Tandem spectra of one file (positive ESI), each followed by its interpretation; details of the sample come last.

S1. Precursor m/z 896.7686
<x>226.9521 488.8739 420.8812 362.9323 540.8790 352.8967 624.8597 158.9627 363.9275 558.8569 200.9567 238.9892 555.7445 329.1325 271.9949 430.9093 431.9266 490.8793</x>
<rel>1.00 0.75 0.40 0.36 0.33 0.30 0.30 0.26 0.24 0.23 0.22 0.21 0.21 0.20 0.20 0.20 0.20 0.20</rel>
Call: Tentative composition C57H102NO6+. Some main peaks are unassigned, so the spectrum may be mixed. Observed at 12.5 min.

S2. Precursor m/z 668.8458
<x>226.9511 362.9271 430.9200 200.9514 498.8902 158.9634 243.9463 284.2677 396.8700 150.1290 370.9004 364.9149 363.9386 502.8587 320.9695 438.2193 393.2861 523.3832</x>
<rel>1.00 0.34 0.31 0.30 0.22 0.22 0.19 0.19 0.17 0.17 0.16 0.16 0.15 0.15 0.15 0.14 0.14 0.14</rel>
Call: Reads as inorganic or metal-containing ion. Observed at 12.3 min.

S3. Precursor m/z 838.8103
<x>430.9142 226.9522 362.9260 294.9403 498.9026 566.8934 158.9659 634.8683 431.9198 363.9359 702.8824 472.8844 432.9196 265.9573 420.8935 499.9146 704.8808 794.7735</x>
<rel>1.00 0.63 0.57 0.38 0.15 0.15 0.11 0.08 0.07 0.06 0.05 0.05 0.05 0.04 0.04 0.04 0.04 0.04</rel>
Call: Reads as salt cluster ion (C9H11N2O25Na11K+). Observed at 12.9 min.

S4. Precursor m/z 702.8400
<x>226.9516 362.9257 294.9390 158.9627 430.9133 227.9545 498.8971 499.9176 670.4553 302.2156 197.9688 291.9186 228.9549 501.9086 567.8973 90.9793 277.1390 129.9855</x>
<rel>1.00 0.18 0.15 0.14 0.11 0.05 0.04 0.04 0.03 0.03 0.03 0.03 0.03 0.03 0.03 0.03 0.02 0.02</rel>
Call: Reads as salt cluster ion (C7H9N2O21Na9K+). Observed at 12.3 min.

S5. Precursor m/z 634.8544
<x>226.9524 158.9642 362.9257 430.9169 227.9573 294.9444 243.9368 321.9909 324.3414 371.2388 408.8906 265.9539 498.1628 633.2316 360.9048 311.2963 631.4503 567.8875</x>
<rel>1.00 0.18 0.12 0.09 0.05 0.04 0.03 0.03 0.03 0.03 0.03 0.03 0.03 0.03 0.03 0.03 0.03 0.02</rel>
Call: Reads as inorganic or metal-containing ion. Observed at 12.0 min.

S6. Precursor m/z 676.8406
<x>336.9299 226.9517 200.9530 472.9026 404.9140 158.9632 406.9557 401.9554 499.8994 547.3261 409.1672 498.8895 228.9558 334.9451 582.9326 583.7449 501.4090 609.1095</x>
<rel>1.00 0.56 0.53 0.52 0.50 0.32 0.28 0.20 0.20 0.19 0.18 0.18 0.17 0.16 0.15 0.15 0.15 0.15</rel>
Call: Reads as inorganic or metal-containing ion. Observed at 12.1 min.

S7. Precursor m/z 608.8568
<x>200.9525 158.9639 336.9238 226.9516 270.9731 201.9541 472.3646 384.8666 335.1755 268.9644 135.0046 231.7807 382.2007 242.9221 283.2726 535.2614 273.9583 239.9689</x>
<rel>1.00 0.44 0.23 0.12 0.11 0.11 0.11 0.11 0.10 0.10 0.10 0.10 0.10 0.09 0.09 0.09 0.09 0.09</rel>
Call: Reads as inorganic or metal-containing ion. Observed at 11.3 min.

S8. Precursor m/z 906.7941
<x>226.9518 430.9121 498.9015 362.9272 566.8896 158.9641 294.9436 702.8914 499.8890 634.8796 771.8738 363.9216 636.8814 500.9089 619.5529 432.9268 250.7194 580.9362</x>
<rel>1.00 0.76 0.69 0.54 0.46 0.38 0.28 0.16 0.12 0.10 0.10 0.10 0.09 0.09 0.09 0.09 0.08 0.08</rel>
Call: Reads as salt cluster ion (C10H15O27S2Na12+). Observed at 12.1 min.

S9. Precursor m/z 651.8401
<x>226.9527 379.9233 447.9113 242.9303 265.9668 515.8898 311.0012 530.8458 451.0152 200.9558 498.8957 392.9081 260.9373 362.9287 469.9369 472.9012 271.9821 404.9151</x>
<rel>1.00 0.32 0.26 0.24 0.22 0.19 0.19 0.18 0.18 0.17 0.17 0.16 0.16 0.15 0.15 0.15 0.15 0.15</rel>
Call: Reads as inorganic or metal-containing ion. Observed at 12.1 min.

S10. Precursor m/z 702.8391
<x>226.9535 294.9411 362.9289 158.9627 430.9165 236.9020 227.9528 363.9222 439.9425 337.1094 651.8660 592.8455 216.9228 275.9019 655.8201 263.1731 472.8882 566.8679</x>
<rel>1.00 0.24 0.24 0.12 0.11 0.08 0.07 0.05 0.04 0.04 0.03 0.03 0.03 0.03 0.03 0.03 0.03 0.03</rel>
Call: Reads as salt cluster ion (C7H9N2O21Na9K+). Observed at 11.7 min.

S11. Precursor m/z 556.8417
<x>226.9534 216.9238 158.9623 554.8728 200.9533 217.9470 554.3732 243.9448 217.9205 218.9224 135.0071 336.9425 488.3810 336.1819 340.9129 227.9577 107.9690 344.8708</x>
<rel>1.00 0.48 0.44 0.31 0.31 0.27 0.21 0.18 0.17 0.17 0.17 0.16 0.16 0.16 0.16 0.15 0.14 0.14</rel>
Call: Reads as inorganic or metal-containing ion. Observed at 11.4 min.

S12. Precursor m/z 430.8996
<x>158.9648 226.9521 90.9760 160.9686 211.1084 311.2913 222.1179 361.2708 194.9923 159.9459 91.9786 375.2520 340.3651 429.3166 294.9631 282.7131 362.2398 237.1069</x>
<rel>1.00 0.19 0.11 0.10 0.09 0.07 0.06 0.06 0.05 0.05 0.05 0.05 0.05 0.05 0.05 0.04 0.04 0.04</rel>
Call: Reads as inorganic or metal-containing ion. Observed at 11.8 min.

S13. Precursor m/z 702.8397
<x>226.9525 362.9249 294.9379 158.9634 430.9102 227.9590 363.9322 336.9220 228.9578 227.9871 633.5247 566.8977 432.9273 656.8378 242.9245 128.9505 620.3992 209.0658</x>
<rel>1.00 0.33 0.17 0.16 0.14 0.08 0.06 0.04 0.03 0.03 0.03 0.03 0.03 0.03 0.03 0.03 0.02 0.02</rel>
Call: Reads as salt cluster ion (C7H9N2O21Na9K+). Observed at 12.8 min.

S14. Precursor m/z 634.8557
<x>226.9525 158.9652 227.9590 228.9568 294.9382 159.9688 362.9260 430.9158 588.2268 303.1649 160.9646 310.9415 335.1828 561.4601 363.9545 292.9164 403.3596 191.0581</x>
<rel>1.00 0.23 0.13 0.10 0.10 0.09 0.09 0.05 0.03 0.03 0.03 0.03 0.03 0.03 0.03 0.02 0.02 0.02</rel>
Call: Reads as inorganic or metal-containing ion. Observed at 11.4 min.

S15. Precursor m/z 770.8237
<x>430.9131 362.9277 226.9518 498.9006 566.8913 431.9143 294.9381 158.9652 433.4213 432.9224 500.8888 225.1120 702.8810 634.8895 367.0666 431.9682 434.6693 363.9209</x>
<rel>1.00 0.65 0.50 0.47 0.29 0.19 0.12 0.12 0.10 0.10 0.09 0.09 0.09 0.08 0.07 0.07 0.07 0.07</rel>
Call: Reads as salt cluster ion (C8H13O23S2Na10+). A better scan would help confirm this. Observed at 12.0 min.

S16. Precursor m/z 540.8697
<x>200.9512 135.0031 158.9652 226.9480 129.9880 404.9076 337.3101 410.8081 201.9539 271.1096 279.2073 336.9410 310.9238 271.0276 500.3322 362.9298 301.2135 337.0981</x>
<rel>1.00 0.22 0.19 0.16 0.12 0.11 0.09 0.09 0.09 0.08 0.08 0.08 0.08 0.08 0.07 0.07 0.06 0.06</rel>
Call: Reads as inorganic or metal-containing ion. Observed at 12.3 min.

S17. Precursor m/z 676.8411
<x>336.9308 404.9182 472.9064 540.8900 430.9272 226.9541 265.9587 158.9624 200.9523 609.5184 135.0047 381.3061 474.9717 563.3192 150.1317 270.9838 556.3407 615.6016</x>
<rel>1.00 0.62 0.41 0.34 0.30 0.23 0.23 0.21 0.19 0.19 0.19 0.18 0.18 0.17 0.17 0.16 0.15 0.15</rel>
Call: Reads as inorganic or metal-containing ion. Observed at 11.6 min.

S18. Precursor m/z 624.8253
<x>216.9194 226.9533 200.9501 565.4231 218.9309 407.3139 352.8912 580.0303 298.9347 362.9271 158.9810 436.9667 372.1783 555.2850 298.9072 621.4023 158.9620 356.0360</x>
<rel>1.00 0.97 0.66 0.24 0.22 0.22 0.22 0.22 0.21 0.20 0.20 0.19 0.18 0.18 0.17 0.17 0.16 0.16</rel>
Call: Reads as inorganic or metal-containing ion. Observed at 11.6 min.

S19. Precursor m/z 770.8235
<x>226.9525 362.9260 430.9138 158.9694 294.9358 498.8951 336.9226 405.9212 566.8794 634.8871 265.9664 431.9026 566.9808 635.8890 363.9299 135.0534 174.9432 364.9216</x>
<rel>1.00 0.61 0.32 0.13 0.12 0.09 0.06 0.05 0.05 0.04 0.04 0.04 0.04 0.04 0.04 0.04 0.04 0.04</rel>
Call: Reads as salt cluster ion (C8H13O23S2Na10+). Observed at 11.5 min.

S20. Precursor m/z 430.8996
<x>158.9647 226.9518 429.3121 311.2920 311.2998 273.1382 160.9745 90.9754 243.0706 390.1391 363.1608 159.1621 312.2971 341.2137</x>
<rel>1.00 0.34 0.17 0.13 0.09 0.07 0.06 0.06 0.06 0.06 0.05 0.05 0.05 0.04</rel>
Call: Reads as inorganic or metal-containing ion. Observed at 12.4 min.

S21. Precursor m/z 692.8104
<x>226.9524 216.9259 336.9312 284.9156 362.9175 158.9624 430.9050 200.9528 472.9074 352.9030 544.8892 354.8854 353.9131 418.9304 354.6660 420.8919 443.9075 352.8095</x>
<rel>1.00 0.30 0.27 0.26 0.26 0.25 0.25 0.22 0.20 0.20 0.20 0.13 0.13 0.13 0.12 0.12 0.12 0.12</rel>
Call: Reads as inorganic or metal-containing ion. Observed at 11.7 min.

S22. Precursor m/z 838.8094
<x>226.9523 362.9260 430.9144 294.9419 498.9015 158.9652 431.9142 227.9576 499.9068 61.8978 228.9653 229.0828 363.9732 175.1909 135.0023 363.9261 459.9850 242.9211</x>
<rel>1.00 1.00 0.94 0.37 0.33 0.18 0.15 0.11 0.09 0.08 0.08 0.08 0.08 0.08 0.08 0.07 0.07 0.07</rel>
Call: Reads as salt cluster ion (C9H11N2O25Na11K+). Observed at 12.3 min.

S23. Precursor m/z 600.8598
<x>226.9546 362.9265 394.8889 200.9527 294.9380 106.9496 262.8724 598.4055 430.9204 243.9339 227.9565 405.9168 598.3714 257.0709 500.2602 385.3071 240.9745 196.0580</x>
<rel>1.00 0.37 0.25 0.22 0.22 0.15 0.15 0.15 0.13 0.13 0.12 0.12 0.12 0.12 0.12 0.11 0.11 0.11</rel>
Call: Reads as inorganic or metal-containing ion. Observed at 12.5 min.

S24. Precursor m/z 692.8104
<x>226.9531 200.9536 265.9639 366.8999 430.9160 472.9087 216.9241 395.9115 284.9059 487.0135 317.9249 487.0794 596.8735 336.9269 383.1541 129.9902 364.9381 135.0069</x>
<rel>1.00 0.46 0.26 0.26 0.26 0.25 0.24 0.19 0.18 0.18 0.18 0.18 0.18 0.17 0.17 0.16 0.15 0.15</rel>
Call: Reads as inorganic or metal-containing ion. Observed at 12.5 min.

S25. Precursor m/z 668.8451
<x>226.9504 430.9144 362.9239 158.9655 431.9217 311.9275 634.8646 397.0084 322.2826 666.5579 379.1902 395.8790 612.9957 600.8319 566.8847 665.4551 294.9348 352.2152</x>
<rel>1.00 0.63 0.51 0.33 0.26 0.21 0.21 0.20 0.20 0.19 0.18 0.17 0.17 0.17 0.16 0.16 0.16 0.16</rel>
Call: Reads as inorganic or metal-containing ion. Observed at 12.8 min.

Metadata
Species: Porites compressa
MS platform: maXis
Method: maXis
Health: bleached
Material: coral
Title: Coral Workshop Data Hawaii Institute of Marine Biology
